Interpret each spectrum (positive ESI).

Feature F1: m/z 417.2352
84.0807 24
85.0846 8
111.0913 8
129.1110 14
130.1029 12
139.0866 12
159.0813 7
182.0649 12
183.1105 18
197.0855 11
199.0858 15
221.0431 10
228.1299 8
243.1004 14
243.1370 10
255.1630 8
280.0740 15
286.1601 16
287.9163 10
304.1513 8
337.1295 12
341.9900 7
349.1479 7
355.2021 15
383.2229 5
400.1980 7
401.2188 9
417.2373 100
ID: Fragments with one fitting formula: 139.0866 C7H11N2O+, 111.0913 C6H11N2+, 84.0807 C5H10N+. Often a marker: 84.0807 (lysine or pipecolate immonium); isomers are possible. RT 2.0 min.

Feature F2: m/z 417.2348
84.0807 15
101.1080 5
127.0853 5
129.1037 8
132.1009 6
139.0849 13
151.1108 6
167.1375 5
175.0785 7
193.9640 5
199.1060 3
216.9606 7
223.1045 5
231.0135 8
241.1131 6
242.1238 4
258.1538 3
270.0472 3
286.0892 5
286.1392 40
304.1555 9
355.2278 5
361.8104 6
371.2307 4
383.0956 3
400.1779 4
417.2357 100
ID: Fragments with one fitting formula: 101.1080 C5H13N2+, 84.0807 C5H10N+. Often a marker: 84.0807 (lysine or pipecolate immonium); isomers are possible. RT 1.9 min.

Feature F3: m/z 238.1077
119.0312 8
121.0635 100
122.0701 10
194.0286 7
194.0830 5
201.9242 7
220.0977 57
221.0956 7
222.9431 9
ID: Best ion formula, uncertain: C12H16NO4+. A better scan would help confirm this. Confidence 0.74. RT 2.1 min.
Peak formulas, by exact mass: m/z 220.0977 C12H14NO3+ loss of H2O; m/z 121.0635 C8H9O+

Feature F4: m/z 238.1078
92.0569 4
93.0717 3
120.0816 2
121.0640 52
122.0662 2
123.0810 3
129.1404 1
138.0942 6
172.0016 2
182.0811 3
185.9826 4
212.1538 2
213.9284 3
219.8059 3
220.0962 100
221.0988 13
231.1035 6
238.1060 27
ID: Likely 4-[2-(4-hydroxyphenyl)ethylamino]-4-oxobutanoic acid, O=C(O)CCC(=O)NCCc1ccc(O)cc1 (C12H15NO4, [M+H]+). Class: Phenols. A better scan would help confirm this. Confidence 0.72. RT 2.0 min.
Peak formulas, by exact mass: m/z 238.1060 precursor; m/z 220.0962 C12H14NO3+ loss of H2O; m/z 121.0640 C8H9O+
Chance of each structure for C12H15NO4 [M+H]+: 0.72 4-[2-(4-hydroxyphenyl)ethylamino]-4-oxobutanoic acid, O=C(O)CCC(=O)NCCc1ccc(O)cc1; 0.28 something else

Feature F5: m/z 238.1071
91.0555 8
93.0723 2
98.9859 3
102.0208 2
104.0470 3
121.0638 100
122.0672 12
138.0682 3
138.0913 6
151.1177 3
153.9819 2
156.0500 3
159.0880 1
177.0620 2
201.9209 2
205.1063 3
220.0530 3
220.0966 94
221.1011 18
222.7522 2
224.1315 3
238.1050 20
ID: Likely formula C12H15NO4 ([M+H]+, ion C12H16NO4+). A better scan would help confirm this. Confidence 0.73. RT 2.0 min.
Peak formulas, by exact mass: m/z 238.1050 precursor; m/z 220.0966 C12H14NO3+ loss of H2O; m/z 138.0913 C8H12NO+; m/z 121.0638 C8H9O+

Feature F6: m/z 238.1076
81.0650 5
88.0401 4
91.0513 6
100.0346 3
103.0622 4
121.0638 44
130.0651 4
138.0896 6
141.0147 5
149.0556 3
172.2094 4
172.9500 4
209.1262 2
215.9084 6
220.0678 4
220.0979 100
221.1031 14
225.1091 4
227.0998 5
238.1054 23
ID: Best ion formula, uncertain: C12H16NO4+. A better scan would help confirm this. RT 1.9 min.

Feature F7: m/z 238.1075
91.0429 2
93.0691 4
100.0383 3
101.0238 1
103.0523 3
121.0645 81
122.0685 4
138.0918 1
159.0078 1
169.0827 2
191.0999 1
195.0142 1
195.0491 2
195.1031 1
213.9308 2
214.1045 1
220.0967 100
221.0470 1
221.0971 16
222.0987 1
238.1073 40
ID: Likely 4-[2-(4-hydroxyphenyl)ethylamino]-4-oxobutanoic acid, O=C(O)CCC(=O)NCCc1ccc(O)cc1 (C12H15NO4, [M+H]+). Class: Phenols. Confidence 0.75. RT 2.0 min.
Peak formulas, by exact mass: m/z 238.1073 precursor; m/z 220.0967 C12H14NO3+ loss of H2O; m/z 121.0645 C8H9O+; m/z 93.0691 C7H9+
Chance of each structure for C12H15NO4 [M+H]+: 0.75 4-[2-(4-hydroxyphenyl)ethylamino]-4-oxobutanoic acid, O=C(O)CCC(=O)NCCc1ccc(O)cc1; 0.25 something else

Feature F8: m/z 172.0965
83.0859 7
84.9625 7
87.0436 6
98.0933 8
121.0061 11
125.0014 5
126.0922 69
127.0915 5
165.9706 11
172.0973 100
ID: The ion is C8H14NO3+. A better scan would help confirm this. RT 2.1 min.

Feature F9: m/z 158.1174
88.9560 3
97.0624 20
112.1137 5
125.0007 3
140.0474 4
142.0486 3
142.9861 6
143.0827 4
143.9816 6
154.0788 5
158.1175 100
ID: Best ion formula, uncertain: C8H16NO2+. RT 2.2 min.

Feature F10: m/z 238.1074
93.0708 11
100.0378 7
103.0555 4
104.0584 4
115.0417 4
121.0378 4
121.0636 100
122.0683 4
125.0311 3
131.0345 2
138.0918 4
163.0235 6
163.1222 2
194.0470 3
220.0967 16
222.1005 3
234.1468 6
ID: Likely formula C12H15NO4 ([M+H]+, ion C12H16NO4+). A better scan would help confirm this. Confidence 0.75. RT 2.1 min.
Peak formulas, by exact mass: m/z 220.0967 C12H14NO3+ loss of H2O; m/z 121.0636 C8H9O+

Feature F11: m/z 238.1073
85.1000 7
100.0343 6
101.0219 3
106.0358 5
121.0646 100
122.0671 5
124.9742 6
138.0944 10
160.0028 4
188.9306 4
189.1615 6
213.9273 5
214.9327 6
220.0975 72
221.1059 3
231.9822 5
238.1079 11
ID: Likely formula C12H15NO4 ([M+H]+, ion C12H16NO4+). A better scan would help confirm this. Confidence 0.78. RT 2.1 min.
Peak formulas, by exact mass: m/z 238.1079 precursor; m/z 220.0975 C12H14NO3+ loss of H2O; m/z 121.0646 C8H9O+; m/z 85.1000 C6H13+

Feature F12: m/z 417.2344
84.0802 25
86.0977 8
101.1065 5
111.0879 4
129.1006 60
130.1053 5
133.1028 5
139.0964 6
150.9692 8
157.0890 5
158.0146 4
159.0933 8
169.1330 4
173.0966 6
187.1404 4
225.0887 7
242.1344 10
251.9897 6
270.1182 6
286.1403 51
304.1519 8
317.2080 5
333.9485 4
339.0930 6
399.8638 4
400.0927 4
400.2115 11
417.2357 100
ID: Fragments with one fitting formula: 101.1065 C5H13N2+, 84.0802 C5H10N+. Often a marker: 84.0802 (lysine or pipecolate immonium); isomers are possible. RT 1.9 min.

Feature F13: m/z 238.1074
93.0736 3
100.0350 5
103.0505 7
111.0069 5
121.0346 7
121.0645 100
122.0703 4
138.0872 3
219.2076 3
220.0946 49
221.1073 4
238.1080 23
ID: Best ion formula, uncertain: C12H16NO4+. A better scan would help confirm this. Confidence 0.84. RT 2.1 min.
Peak formulas, by exact mass: m/z 238.1080 precursor; m/z 121.0645 C8H9O+; m/z 111.0069 C5H3O3+

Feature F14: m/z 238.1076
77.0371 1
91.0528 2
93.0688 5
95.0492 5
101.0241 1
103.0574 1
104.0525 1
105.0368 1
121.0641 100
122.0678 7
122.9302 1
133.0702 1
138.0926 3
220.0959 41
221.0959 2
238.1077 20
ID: Likely 4-[2-(4-hydroxyphenyl)ethylamino]-4-oxobutanoic acid, O=C(O)CCC(=O)NCCc1ccc(O)cc1 (C12H15NO4, [M+H]+). Class: Phenols. Confidence 0.76. RT 2.0 min.
Peak formulas, by exact mass: m/z 238.1077 precursor; m/z 220.0959 C12H14NO3+ loss of H2O; m/z 121.0641 C8H9O+; m/z 95.0492 C6H7O+; m/z 93.0688 C7H9+
Chance of each structure for C12H15NO4 [M+H]+: 0.76 4-[2-(4-hydroxyphenyl)ethylamino]-4-oxobutanoic acid, O=C(O)CCC(=O)NCCc1ccc(O)cc1; 0.24 something else

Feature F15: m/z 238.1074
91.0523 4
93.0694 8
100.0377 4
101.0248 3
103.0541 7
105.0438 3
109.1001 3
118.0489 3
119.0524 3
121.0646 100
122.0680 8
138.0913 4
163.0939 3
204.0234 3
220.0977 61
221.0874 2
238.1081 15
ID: Likely 4-[2-(4-hydroxyphenyl)ethylamino]-4-oxobutanoic acid, O=C(O)CCC(=O)NCCc1ccc(O)cc1 (C12H15NO4, [M+H]+). Class: Phenols. Confidence 0.75. RT 2.0 min.
Peak formulas, by exact mass: m/z 238.1081 precursor; m/z 220.0977 C12H14NO3+ loss of H2O; m/z 138.0913 C8H12NO+; m/z 121.0646 C8H9O+; m/z 103.0541 C8H7+; m/z 93.0694 C7H9+
Chance of each structure for C12H15NO4 [M+H]+: 0.75 4-[2-(4-hydroxyphenyl)ethylamino]-4-oxobutanoic acid, O=C(O)CCC(=O)NCCc1ccc(O)cc1; 0.25 something else

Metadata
Organism or sample type: Homo sapiens
Instrument: maXis
Extract: methanol-water (1:1)
Method: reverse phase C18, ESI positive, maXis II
Clinical group: healthy
Material: feces
Data set: twin study
Accession: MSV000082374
